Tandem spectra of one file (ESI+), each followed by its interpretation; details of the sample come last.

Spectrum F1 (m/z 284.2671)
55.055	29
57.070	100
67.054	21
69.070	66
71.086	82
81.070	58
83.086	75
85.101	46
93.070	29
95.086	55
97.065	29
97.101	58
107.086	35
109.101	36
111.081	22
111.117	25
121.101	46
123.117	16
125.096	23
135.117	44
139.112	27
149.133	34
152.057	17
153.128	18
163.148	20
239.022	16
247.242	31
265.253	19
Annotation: By mass alone: 83.086 C6H11+, 81.070 C6H9+, 71.086 C5H11+, 69.070 C5H9+, 67.054 C5H7+, 57.070 C4H9+, 55.055 C4H7+. No formula scored well. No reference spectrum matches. Eluted at 96 s.

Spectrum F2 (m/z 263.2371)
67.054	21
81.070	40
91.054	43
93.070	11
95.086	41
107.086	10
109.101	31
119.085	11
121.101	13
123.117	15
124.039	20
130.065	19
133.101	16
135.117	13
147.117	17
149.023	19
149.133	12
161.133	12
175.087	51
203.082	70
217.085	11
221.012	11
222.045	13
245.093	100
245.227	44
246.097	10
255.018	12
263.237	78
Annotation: Ion formula C18H31O+; adduct and structure open. Confidence 1.00. Eluted at 100 s.
Peak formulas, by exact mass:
263.237: precursor
245.227: C18H29+
161.133: C12H17+
149.133: C11H17+
147.117: C11H15+
135.117: C10H15+
133.101: C10H13+
123.117: C9H15+
121.101: C9H13+
119.085: C9H11+
109.101: C8H13+
107.086: C8H11+
95.086: C7H11+
93.070: C7H9+
91.054: C7H7+
81.070: C6H9+
67.054: C5H7+

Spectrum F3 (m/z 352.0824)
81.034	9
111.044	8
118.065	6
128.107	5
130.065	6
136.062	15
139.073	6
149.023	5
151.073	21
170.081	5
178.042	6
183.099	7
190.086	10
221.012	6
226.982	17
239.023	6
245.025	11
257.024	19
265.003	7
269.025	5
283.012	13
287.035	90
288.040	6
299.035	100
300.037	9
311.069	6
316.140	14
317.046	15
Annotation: [M+NH4]+ of C13H16Cl2N2O4; a weak lead is CC(=O)Nc1ccc(C(O)C(CO)NC(=O)C(Cl)Cl)cc1 or something close to it. Confidence 0.51. Eluted at 91 s.
Peak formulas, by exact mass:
317.046: C13H15Cl2N2O3+
299.035: C13H13Cl2N2O2+
287.035: C12H13Cl2N2O2+
283.012: C8H11Cl2N3O4+•
269.025: C12H11Cl2N2O+
265.003: C10H11Cl2O4+
257.024: C11H11Cl2N2O+
245.025: C10H11Cl2N2O+
239.023: C9H13Cl2O3+
221.012: C9H11Cl2O2+
190.086: C11H12NO2+
178.042: C10H9ClN+
170.081: C8H12NO3+
149.023: C8H5O3+
130.065: C9H8N+
128.107: C7H14NO+
118.065: C8H8N+
111.044: C6H7O2+
81.034: C5H5O+
Candidates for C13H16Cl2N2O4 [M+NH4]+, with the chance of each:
CC(=O)Nc1ccc(C(O)C(CO)NC(=O)C(Cl)Cl)cc1, p=38%
other, p=62%

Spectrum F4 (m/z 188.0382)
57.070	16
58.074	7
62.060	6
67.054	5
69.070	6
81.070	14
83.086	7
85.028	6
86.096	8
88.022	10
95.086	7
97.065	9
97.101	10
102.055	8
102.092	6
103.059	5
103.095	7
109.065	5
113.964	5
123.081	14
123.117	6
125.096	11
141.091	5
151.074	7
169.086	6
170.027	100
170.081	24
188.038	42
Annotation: Precursor loses H2O to 170.027. By mass alone: 109.065 C7H9O+, 102.055 C4H8NO2+, 97.065 C6H9O+, 85.028 C4H5O2+, 81.070 C6H9+, 69.070 C5H9+, 67.054 C5H7+, 62.060 C2H8NO+, 57.070 C4H9+. Tentative formulas, best first: C7H10NO3S+ 0.48. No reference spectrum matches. Eluted at 97 s.

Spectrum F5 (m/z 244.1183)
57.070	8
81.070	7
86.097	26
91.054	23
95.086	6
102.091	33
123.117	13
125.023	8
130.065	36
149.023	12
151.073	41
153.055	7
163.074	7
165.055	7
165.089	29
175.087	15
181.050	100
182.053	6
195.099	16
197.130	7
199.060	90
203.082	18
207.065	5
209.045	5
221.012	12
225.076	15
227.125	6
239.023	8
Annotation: Tentative composition C11H18NO5+. A better scan would help confirm this. Confidence 0.84. Eluted at 95 s.
Peak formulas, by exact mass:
199.060: C9H11O5+
181.050: C9H9O4+
165.055: C9H9O3+
153.055: C8H9O3+
149.023: C8H5O3+
125.023: C6H5O3+
123.117: C9H15+
95.086: C7H11+
91.054: C7H7+
81.070: C6H9+
57.070: C4H9+

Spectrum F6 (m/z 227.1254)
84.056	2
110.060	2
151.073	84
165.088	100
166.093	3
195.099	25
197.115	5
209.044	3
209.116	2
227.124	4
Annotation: Tentative composition C8H15N6O2+. Another ion of the same compound would help confirm this. Confidence 0.50. Eluted at 95 s.
Peak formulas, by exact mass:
227.124: precursor
197.115: C7H13N6O+
195.099: C7H11N6O+
165.088: C6H9N6+

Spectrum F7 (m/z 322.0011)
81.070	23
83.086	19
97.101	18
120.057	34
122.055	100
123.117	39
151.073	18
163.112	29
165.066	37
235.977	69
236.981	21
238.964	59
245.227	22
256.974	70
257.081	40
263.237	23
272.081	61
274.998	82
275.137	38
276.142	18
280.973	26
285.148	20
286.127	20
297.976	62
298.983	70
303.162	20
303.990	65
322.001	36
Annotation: Ion formula C13H11Cl2NNaO3+; adduct and structure open. Another ion of the same compound would help confirm this. Much of the strong signal is not assigned to this ion. Eluted at 92 s.

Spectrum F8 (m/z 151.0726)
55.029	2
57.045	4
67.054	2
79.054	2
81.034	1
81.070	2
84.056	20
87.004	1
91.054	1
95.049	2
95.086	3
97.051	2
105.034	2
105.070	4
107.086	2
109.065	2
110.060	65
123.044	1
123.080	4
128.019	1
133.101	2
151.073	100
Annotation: By mass alone: 110.060 C6H8NO+, 84.056 C3H6N3+, 57.045 C2H5N2+. No formula scored well. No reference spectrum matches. Eluted at 90 s.

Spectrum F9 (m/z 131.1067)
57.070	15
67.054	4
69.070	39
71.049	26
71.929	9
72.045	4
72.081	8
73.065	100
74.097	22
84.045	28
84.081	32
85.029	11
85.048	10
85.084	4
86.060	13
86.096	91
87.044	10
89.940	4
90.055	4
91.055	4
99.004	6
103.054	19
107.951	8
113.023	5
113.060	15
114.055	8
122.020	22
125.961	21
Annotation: By mass alone: 87.044 C4H7O2+, 86.096 C5H12N+, 86.060 C4H8NO+, 84.081 C5H10N+, 74.097 C4H12N+, 73.065 C4H9O+, 72.081 C4H10N+, 71.049 C4H7O+, 69.070 C5H9+, 57.070 C4H9+. Possible markers: 86.096 (leucine or isoleucine immonium), 84.081 (lysine or pipecolate immonium). No formula scored well. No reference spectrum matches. Eluted at 97 s.

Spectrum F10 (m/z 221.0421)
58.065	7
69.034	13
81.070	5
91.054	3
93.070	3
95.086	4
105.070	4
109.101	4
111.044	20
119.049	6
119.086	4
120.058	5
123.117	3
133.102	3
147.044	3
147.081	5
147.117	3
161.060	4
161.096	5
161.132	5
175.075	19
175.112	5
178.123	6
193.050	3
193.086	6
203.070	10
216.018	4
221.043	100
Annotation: Ion C9H10NaO5+, likely [M+Na]+ of C9H10O5; structure open. Eluted at 92 s.

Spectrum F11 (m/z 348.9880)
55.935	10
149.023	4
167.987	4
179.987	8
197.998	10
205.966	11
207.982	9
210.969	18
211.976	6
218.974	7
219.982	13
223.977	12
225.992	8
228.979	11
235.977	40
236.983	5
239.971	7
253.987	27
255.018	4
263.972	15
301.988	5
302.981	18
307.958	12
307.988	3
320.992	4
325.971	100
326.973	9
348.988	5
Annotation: Likely inorganic or metal-containing ion. Confidence 0.80. Eluted at 99 s.

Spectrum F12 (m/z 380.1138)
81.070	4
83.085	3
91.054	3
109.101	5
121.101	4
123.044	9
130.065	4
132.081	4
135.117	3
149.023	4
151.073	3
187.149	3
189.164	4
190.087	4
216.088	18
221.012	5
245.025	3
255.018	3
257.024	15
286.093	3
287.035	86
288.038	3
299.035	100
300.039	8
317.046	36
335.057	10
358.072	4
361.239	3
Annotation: Precursor loses C2H7N to 335.057. By mass alone: 123.044 C7H7O2+, 109.101 C8H13+. Tentative formulas, best first: C19H20ClN3NaO2+ 0.17. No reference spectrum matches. Eluted at 98 s.

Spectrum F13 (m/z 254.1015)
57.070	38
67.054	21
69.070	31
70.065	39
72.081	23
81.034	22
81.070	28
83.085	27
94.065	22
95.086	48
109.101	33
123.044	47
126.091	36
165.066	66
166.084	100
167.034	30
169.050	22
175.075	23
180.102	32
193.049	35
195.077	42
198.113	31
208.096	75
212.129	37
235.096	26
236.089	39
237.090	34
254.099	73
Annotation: Precursor loses CH2O2 to 208.096, C2H2O3 to 180.102. By mass alone: 169.050 C8H9O4+, 126.091 C7H12NO+, 123.044 C7H7O2+, 109.101 C8H13+, 95.086 C7H11+, 94.065 C6H8N+, 83.085 C6H11+, 81.070 C6H9+, 81.034 C5H5O+, 72.081 C4H10N+, 70.065 C4H8N+, 69.070 C5H9+, 67.054 C5H7+, 57.070 C4H9+. Possible markers: 70.065 (proline immonium). No formula scored well. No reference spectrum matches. Eluted at 91 s.

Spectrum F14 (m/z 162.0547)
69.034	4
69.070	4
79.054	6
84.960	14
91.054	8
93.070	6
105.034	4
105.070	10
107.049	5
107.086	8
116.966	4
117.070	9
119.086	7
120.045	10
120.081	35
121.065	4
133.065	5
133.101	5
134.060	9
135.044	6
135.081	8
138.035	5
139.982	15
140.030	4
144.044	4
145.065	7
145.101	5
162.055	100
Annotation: Tentative composition C9H8NO2+. Eluted at 91 s.

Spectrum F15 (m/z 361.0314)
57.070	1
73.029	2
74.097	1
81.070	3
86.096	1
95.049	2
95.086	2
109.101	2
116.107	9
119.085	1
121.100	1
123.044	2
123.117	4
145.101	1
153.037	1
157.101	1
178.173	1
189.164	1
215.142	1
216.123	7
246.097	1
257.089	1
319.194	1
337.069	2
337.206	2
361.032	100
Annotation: By mass alone: 145.101 C11H13+, 123.117 C9H15+, 123.044 C7H7O2+, 119.085 C9H11+, 116.107 C6H14NO+, 109.101 C8H13+, 95.086 C7H11+, 95.049 C6H7O+, 86.096 C5H12N+, 81.070 C6H9+, 74.097 C4H12N+, 73.029 C3H5O2+, 57.070 C4H9+. No formula scored well. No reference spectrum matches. Eluted at 93 s.

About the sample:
Organism: Alternaria
Instrument: Q Exactive
Sample: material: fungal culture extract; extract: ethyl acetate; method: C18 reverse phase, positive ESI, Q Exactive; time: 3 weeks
Dataset: Chemical and Genetic Fungal Diversity
